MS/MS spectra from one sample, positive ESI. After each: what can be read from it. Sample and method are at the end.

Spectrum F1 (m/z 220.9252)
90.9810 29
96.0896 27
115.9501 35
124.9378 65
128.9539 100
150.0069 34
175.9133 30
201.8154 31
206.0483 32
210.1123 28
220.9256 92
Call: Likely inorganic or metal-containing ion. Retention 1.0 min.

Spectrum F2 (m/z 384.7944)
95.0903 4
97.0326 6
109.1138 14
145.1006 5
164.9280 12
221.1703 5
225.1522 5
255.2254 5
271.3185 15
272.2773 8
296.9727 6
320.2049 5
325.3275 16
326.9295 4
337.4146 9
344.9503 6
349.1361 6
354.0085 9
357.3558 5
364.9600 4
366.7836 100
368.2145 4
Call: Precursor loses H2O to 366.7836. Small ions: 145.1006 C11H13+. Formula: undetermined. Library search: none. Retention 1.8 min.

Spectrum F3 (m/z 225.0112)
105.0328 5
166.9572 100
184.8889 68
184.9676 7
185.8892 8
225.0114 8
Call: Likely inorganic or metal-containing ion. Retention 1.8 min.

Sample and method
Sample origin: Homo sapiens
MS platform: LTQ Orbitrap Velos
Time: 0 hours
Material: Calu-3 2B4 cells
Method: lipidomics, positive mode
Treatment: MERS-CoV delta4b mutant infection
Title: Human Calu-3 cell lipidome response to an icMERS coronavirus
